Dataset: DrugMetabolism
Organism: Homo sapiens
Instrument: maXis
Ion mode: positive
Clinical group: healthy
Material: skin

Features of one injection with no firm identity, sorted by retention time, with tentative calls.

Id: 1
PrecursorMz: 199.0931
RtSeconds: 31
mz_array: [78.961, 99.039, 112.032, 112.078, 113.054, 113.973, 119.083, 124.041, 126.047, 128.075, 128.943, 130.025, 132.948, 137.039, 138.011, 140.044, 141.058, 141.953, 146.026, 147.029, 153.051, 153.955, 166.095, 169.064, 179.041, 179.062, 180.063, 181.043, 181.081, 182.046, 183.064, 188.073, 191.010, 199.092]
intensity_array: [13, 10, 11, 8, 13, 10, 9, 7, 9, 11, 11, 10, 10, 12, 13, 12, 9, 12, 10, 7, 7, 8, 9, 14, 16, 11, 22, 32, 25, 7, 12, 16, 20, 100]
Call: Precursor loses H2O to 181.081, C2H6O to 153.051.

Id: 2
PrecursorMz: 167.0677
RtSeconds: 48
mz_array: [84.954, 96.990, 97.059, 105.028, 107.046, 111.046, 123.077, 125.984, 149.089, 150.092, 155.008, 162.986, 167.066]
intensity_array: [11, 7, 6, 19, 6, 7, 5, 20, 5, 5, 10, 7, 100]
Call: Precursor loses CO2 to 123.077, C2H4O2 to 107.046.

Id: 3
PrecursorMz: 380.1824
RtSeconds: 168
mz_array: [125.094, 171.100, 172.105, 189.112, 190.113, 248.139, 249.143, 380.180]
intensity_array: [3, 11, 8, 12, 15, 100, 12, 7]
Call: [M+H]+ of C18H25N3O6; best candidate, uncertain: CCCCCC(=O)Cc1cnc2ccn(C3OC(CO)C(O)C3O)c(=O)n12.
Possible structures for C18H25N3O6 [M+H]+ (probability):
  CCCCCC(=O)Cc1cnc2ccn(C3OC(CO)C(O)C3O)c(=O)n12 (0.59)
  something else (0.41)
Annotated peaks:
  m/z 380.180 C18H26N3O6+ precursor
  m/z 248.139 C13H18N3O2+
  m/z 189.112 C9H17O4+

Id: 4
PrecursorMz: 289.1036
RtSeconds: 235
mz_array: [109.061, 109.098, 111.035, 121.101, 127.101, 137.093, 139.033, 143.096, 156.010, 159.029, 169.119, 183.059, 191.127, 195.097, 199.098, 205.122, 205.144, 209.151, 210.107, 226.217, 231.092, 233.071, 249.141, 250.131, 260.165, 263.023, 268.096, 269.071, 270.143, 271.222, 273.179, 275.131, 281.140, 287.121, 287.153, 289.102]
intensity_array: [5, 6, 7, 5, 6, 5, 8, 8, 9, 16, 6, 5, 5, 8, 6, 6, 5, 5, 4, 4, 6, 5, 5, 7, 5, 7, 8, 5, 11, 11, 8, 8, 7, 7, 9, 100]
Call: Ion formula probably C12H21N2O2S2+.

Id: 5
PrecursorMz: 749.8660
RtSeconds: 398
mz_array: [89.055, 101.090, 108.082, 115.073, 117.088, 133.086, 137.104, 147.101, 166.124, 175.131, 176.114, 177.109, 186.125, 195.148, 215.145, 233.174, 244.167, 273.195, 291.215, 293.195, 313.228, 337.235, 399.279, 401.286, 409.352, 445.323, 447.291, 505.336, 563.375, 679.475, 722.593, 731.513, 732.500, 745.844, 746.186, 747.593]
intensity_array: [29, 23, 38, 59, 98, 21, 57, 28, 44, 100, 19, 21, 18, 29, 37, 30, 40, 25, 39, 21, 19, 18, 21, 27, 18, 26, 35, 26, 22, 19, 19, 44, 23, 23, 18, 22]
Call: Fragments with one fitting formula: 108.082 C7H10N+.
